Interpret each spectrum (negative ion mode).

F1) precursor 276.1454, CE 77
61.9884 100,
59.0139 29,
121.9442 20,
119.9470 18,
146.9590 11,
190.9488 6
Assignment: Candidate ion formulas, none certain: C12H22NO6- (score 0.81, explains 48%). Fragments with one fitting formula: 59.0139 C2H3O2-. Eluted at 1.3 min.

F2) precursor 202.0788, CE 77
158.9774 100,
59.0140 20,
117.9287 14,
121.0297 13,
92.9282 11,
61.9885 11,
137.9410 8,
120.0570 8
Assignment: Not annotated. Eluted at 1.3 min.

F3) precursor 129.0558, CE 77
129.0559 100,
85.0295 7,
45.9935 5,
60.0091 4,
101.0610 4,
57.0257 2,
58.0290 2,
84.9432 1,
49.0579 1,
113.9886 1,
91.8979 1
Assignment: Ion formula C6H9O3-; adduct and structure open. A better scan would help confirm this. Eluted at 1.2 min.

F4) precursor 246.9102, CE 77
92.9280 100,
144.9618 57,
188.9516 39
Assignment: Reads as inorganic or metal-containing ion. Confidence 0.80. Eluted at 1.2 min.

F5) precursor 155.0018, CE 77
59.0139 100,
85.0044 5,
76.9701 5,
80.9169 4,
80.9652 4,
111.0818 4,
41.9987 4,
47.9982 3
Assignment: Best ion formula, uncertain: C3H7O5S-. A better scan would help confirm this. Confidence 0.75. Eluted at 1.2 min.
Peaks: 59.0139 = C2H3O2-; 76.9701 = CHO2S-

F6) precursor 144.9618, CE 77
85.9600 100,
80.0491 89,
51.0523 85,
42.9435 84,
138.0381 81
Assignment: Best ion formula, uncertain: C6H3Cl2-. Possibly formed in the source. Some main peaks are unassigned, so the spectrum may be mixed. Eluted at 1.3 min.

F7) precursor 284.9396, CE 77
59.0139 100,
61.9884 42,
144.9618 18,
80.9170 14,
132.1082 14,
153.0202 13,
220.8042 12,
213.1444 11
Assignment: Reads as inorganic or metal-containing ion. A better scan would help confirm this. Confidence 0.78. Eluted at 1.3 min.

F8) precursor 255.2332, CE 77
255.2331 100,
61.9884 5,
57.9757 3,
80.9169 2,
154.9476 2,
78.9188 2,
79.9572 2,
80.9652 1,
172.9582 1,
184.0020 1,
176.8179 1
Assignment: Ion formula C16H31O2-; adduct and structure open. Eluted at 1.2 min.

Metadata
Source: Mus musculus
Mass spectrometer: Thermo orbitrap exploris 240
This injection: genotype: MBC knockout; treatment: 13C-labelled BCAA (Leu, Ile, Val) tracer; material: differentiated brown adipocytes; time: 2 h; chromatography: HILIC; ACQUITY UPLC BEH Amide (100 × 2.1mm, 1.7um); Cell
Title: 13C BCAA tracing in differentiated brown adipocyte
